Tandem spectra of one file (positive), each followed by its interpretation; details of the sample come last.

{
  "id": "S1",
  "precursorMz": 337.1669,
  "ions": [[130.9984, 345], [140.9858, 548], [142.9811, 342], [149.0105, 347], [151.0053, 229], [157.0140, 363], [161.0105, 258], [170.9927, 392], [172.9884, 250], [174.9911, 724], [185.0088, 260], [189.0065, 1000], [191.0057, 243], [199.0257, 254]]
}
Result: Reads as metal adduct ion. Estimated probability 0.71. Eluted at 7.9 min.

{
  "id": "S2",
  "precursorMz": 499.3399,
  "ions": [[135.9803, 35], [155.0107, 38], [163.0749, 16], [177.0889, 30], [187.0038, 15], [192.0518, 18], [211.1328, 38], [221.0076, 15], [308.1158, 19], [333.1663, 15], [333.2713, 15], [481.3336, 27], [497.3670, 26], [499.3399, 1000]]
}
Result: Tentative composition C24H52O8P+. A better scan would help confirm this. Eluted at 7.9 min.

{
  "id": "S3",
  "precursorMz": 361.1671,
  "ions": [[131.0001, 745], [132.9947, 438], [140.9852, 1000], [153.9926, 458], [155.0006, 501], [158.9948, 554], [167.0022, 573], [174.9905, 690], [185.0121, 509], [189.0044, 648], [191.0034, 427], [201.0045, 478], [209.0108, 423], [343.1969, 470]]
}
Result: Reads as metal adduct ion. A better scan would help confirm this. Estimated probability 0.81. Eluted at 7.9 min.

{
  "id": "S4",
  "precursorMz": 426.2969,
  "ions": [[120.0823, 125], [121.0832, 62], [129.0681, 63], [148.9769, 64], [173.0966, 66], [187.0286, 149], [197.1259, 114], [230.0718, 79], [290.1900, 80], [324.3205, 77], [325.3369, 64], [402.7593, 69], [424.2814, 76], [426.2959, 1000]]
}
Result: Tentative composition C25H41NNaO3+. Another ion of the same compound would help confirm this. Eluted at 7.7 min.

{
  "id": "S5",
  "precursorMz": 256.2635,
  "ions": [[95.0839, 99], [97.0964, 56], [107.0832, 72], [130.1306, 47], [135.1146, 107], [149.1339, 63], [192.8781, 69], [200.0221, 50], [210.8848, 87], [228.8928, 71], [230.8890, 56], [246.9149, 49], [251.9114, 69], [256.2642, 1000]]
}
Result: Composition C16H34NO+; not identified further. A better scan would help confirm this. Eluted at 7.7 min.

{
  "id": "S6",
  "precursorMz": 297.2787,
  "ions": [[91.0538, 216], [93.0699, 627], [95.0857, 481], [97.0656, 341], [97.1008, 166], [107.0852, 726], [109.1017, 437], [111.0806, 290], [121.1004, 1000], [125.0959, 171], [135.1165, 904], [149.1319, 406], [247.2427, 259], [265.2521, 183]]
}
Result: Likely formula C19H36O2 ([M+H]+, ion C19H37O2+). Estimated probability 0.82. Eluted at 8.0 min.
Peak formulas, by exact mass: m/z 265.2521 C18H33O+ loss of CH4O; m/z 149.1319 C11H17+; m/z 135.1165 C10H15+; m/z 125.0959 C8H13O+; m/z 121.1004 C9H13+; m/z 111.0806 C7H11O+; m/z 109.1017 C8H13+; m/z 107.0852 C8H11+; m/z 97.1008 C7H13+; m/z 97.0656 C6H9O+; m/z 95.0857 C7H11+; m/z 93.0699 C7H9+; m/z 91.0538 C7H7+

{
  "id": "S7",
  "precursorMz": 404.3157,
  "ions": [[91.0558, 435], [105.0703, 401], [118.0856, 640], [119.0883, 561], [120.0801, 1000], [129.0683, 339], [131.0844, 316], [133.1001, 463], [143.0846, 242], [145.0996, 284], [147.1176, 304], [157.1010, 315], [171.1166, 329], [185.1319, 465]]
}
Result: Likely formula C25H41NO3 ([M+H]+, ion C25H42NO3+). Class: Carboxylic acids and derivatives. A better scan would help confirm this. Estimated probability 0.91. Eluted at 7.7 min.
Peak formulas, by exact mass: m/z 185.1319 C14H17+; m/z 171.1166 C13H15+; m/z 157.1010 C12H13+; m/z 143.0846 C11H11+; m/z 133.1001 C10H13+; m/z 131.0844 C10H11+; m/z 120.0801 C8H10N+; m/z 118.0856 C5H12NO2+; m/z 105.0703 C8H9+

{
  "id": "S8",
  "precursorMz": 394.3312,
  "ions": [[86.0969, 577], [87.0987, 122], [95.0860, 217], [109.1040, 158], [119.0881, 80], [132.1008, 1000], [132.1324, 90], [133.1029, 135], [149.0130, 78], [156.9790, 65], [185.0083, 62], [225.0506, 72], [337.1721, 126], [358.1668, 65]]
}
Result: Likely the lipid FA 18:2 amide of leucine (C24H43NO3, [M+H]+). Estimated probability 0.76. Eluted at 7.9 min.
Peak formulas, by exact mass: m/z 132.1008 C6H14NO2+; m/z 95.0860 C7H11+; m/z 86.0969 C5H12N+

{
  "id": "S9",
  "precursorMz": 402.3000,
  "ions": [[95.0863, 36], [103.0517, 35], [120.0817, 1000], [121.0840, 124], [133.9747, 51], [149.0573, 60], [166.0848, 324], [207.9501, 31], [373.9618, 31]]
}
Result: Composition C25H40NO3+; not identified further. A better scan would help confirm this. Eluted at 7.8 min.

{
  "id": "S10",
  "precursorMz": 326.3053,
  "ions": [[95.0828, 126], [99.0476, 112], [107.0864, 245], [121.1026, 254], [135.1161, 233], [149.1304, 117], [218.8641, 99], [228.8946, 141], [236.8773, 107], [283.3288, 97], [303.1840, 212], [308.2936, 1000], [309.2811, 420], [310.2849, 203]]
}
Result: Composition C20H40NO2+; not identified further. Eluted at 7.6 min.

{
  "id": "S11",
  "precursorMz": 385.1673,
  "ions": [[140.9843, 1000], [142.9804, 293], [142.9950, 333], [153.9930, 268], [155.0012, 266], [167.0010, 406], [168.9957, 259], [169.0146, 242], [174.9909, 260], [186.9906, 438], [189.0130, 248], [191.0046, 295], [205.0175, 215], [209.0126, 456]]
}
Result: Reads as metal adduct ion. Estimated probability 0.65. Eluted at 7.8 min.

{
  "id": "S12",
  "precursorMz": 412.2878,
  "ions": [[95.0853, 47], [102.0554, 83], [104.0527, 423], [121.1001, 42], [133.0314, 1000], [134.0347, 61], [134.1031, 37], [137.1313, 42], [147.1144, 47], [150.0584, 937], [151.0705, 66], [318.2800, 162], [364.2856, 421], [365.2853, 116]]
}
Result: A weak lead: FA 18:2 amide of methionine, C23H41NO3S, [M+H]+. Estimated probability 0.59. Eluted at 7.6 min.
Peak formulas, by exact mass: m/z 150.0584 C5H12NO2S+; m/z 137.1313 C10H17+; m/z 133.0314 C5H9O2S+; m/z 121.1001 C9H13+; m/z 104.0527 C4H10NS+; m/z 102.0554 C4H8NO2+; m/z 95.0853 C7H11+

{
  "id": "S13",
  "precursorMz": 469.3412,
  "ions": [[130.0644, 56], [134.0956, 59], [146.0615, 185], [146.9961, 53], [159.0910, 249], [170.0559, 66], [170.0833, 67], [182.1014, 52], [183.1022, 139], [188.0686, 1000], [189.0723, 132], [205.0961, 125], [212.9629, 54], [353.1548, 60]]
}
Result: Composition C29H45N2O3+; not identified further. Much of the strong signal is not assigned to this ion. Eluted at 8.1 min.

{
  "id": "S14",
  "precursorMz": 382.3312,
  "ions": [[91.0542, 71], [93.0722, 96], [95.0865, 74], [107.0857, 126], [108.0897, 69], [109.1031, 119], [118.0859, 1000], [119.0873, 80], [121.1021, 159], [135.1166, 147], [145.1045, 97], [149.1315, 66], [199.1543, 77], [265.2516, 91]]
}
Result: A weak lead: FA 18:1 amide of valine, C23H43NO3, [M+H]+. Estimated probability 0.50. Eluted at 8.1 min.
Peak formulas, by exact mass: m/z 265.2516 C18H33O+; m/z 149.1315 C11H17+; m/z 135.1166 C10H15+; m/z 118.0859 C5H12NO2+; m/z 107.0857 C8H11+; m/z 91.0542 C7H7+

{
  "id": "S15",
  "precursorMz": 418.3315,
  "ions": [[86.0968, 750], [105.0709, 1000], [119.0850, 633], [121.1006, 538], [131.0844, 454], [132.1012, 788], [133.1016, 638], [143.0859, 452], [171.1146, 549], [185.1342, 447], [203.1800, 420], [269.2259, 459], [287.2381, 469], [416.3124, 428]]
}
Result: Likely formula C26H43NO3 ([M+H]+, ion C26H44NO3+). Estimated probability 0.91. Eluted at 7.9 min.
Peak formulas, by exact mass: m/z 269.2259 C20H29+; m/z 203.1800 C15H23+; m/z 143.0859 C11H11+; m/z 133.1016 C10H13+; m/z 132.1012 C6H14NO2+; m/z 131.0844 C10H11+; m/z 121.1006 C9H13+; m/z 119.0850 C9H11+; m/z 86.0968 C5H12N+

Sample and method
Organism: Mus musculus
Mass spectrometer: impact
Material: caecum tissue
Health: healthy
Extract: methanol-water (1:1)
Method: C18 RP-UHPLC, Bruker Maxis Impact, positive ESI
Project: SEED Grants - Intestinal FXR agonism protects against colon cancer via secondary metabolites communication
